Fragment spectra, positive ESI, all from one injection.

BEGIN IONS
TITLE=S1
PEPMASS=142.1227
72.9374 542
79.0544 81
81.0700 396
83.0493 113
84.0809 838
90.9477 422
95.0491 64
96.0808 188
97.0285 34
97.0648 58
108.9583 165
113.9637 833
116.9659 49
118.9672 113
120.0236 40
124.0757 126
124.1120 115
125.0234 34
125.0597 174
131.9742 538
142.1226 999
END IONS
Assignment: Ion C8H16NO+, likely [M+H]+ of C8H15NO; structure open. Retention time: 2.3 min.

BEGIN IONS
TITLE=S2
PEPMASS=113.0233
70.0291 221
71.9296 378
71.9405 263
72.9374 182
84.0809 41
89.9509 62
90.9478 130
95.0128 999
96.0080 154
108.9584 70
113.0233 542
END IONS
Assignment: Tentatively 2-Furoic acid, O=C(O)c1ccco1 (C5H4O3, [M+H]+). Retention time: 2.3 min.

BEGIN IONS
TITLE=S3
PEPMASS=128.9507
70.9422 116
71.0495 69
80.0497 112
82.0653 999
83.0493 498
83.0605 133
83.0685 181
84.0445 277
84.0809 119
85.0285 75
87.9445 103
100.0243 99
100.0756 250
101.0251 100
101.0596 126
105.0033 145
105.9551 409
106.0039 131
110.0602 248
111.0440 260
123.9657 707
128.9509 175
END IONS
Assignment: No formula scored well. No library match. Retention time: 2.3 min.

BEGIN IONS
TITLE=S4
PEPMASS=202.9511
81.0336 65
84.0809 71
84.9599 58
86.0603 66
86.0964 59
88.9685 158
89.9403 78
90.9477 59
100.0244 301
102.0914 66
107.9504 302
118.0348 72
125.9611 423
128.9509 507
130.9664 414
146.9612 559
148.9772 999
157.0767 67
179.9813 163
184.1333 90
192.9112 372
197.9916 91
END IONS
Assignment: Reads as inorganic or metal-containing ion. Retention time: 2.4 min.

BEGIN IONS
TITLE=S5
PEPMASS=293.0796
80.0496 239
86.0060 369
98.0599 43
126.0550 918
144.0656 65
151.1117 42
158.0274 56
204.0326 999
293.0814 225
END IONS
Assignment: Ion C10H17N2O6S+, likely [M+H]+ of C10H16N2O6S; structure open. Retention time: 2.4 min.
Chance of each structure for C10H16N2O6S [M+H]+: 16% NC(CSC1CC(C(=O)O)NC(C(=O)O)C1)C(=O)O (in silico); 4% NC(CSC1CC(C(=O)O)NCC1C(=O)O)C(=O)O (in silico); 80% not listed
Peaks: 80.0496 = C5H6N+; 86.0060 = C3H4NS+; 98.0599 = C5H8NO+; 126.0550 = C6H8NO2+; 144.0656 = C6H10NO3+; 151.1117 = C10H15O+; 158.0274 = C6H8NO2S+; 204.0326 = C7H10NO4S+; 293.0814 = C10H17N2O6S+ precursor

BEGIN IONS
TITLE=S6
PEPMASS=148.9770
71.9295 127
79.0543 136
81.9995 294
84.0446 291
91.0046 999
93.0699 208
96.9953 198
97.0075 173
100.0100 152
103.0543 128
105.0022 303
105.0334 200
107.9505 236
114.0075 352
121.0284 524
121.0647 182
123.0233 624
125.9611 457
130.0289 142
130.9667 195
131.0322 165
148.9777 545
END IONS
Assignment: Likely iron adduct ion: FeC2H7NO3+. A better scan would help confirm this. Retention time: 2.4 min.

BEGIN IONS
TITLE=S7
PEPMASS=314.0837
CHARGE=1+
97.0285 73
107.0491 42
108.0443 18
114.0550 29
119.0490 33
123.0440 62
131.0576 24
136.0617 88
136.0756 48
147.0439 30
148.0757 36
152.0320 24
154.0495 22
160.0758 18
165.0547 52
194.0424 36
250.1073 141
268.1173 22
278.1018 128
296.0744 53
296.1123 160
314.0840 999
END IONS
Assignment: Mass differences fit H2O to 296.0744, C6H10O5 to 152.0320. Small ions: 136.0756 C8H10NO+, 136.0617 C5H6N5+, 123.0440 C7H7O2+, 114.0550 C5H8NO2+, 108.0443 C6H6NO+, 107.0491 C7H7O+, 97.0285 C5H5O2+. Often a marker: 136.0756 (tyrosine immonium), 136.0617 (protonated adenine); isomers are possible. No formula scored well. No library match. Retention time: 2.5 min.

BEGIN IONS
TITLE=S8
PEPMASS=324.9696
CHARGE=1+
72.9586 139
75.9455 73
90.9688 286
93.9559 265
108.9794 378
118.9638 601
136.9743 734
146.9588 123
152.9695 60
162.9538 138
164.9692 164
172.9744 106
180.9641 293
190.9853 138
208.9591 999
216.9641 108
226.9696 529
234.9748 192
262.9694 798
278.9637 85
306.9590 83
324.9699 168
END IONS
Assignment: Reads as inorganic or metal-containing ion. Retention time: 2.5 min.

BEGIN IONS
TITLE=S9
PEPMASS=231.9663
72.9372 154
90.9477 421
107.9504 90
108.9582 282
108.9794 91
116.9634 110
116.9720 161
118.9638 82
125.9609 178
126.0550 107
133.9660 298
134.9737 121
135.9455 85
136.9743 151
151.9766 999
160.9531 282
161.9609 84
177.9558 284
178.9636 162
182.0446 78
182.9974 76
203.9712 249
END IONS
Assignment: Reads as inorganic or metal-containing ion. Retention time: 2.5 min.

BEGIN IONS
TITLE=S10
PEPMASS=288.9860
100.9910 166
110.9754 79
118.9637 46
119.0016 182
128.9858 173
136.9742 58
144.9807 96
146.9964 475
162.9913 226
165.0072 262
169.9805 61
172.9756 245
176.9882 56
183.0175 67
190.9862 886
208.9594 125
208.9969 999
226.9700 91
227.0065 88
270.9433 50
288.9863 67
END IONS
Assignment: Reads as metal adduct ion. Retention time: 2.5 min.

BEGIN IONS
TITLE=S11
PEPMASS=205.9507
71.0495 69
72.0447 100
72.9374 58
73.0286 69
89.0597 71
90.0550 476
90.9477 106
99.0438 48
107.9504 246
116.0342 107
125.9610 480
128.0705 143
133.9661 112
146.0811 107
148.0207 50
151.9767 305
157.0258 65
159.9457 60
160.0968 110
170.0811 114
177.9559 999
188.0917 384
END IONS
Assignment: Likely iron adduct ion: FeC4H6O6+. Retention time: 2.5 min.

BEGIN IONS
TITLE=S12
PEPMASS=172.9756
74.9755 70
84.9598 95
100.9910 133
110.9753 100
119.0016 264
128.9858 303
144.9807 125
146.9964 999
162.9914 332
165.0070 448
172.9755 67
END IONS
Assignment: Likely calcium adduct ion: CaC4H5O5+. Retention time: 2.6 min.

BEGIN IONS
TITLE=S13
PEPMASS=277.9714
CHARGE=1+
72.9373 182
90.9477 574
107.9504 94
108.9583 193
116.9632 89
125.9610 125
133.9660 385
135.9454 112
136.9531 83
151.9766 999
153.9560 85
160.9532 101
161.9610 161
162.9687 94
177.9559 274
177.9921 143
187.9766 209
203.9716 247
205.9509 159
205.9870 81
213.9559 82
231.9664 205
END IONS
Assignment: Reads as inorganic or metal-containing ion. Retention time: 2.6 min.

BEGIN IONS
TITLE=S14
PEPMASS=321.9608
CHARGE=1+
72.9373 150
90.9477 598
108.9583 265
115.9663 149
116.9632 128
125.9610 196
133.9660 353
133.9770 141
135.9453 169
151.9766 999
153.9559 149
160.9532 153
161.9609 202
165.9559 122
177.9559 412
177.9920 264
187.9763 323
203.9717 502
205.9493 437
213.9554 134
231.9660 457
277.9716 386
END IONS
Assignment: Reads as inorganic or metal-containing ion. Retention time: 2.6 min.

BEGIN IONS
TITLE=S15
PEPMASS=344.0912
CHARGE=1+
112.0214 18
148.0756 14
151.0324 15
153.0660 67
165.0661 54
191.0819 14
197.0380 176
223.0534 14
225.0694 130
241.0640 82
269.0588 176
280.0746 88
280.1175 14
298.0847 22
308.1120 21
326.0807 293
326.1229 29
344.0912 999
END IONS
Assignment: Ion C13H18N3O6S+, likely [M+H]+ of C13H17N3O6S; structure open. Retention time: 2.6 min.
Peaks: 112.0214 = C5H6NS+; 148.0756 = C9H10NO+; 151.0324 = C7H7N2S+; 153.0660 = C7H9N2O2+; 165.0661 = C8H9N2O2+; 191.0819 = C10H11N2O2+; 197.0380 = C8H9N2O2S+; 223.0534 = C10H11N2O2S+; 225.0694 = C10H13N2O2S+; 241.0640 = C10H13N2O3S+; 269.0588 = C11H13N2O4S+; 280.0746 = C12H14N3O3S+; 298.0847 = C12H16N3O4S+; 326.0807 = C13H16N3O5S+; 344.0912 = C13H18N3O6S+ precursor

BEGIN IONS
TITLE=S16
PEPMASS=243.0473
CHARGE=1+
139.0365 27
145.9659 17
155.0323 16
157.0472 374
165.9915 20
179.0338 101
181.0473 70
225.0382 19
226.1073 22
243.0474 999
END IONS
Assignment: Ion formula probably C8H12NaO7+. A better scan would help confirm this. Retention time: 2.7 min.
Peaks: 139.0365 = C5H8NaO3+; 155.0323 = C5H8NaO4+; 157.0472 = C5H10NaO4+; 181.0473 = C7H10NaO4+; 243.0474 = C8H12NaO7+ precursor

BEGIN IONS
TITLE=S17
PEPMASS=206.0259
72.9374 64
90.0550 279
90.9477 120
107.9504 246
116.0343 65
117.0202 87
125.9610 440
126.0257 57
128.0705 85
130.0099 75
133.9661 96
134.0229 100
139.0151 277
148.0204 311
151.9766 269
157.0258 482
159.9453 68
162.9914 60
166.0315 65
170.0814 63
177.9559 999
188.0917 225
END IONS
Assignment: No formula scored well. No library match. Retention time: 2.7 min.

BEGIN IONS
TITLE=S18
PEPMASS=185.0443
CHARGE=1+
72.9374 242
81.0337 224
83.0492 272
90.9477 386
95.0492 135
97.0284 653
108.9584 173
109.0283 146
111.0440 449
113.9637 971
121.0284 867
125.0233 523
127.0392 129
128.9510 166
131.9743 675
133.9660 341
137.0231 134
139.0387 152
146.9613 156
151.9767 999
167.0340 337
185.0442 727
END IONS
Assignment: Composition C8H9O5+; not identified further. Retention time: 2.7 min.
Peaks: 81.0337 = C5H5O+; 83.0492 = C5H7O+; 95.0492 = C6H7O+; 97.0284 = C5H5O2+; 109.0283 = C6H5O2+; 111.0440 = C6H7O2+; 121.0284 = C7H5O2+; 125.0233 = C6H5O3+; 127.0392 = C6H7O3+; 137.0231 = C7H5O3+; 139.0387 = C7H7O3+; 167.0340 = C8H7O4+; 185.0442 = C8H9O5+ precursor

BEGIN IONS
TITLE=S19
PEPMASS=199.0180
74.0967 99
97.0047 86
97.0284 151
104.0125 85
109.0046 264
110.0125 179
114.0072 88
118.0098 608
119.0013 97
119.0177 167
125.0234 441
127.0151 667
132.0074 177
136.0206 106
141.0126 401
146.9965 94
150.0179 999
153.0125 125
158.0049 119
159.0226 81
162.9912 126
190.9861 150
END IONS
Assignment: Mass differences fit CH2O2 to 153.0125. Small ions: 125.0234 C6H5O3+, 97.0284 C5H5O2+. No formula scored well. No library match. Retention time: 2.7 min.

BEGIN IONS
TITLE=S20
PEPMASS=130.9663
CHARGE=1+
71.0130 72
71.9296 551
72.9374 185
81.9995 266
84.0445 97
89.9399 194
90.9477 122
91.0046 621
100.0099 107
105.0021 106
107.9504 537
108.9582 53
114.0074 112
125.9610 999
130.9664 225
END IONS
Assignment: Likely iron adduct ion: FeC2H5NO2+. Retention time: 2.7 min.

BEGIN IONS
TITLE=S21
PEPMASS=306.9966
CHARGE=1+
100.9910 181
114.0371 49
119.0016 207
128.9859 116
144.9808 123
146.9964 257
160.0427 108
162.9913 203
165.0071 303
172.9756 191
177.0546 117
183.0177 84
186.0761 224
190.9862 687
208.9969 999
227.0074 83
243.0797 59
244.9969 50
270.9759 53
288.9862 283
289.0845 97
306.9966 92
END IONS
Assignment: Likely calcium adduct ion: CaC8H11O10+. Retention time: 2.7 min.

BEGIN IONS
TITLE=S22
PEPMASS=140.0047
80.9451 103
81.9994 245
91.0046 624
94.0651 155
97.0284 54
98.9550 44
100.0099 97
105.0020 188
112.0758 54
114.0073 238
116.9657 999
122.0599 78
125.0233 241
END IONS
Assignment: No formula scored well. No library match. Retention time: 2.8 min.

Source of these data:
Source: Solanum lycopersicum
MS platform: Q Exactive
Sample metadata: method: Scherzo column, positive ESI, Q Exactive; material: Stem; extract: methanol-water (1:1)
Data set: Tomato Endophyte Positive Mode
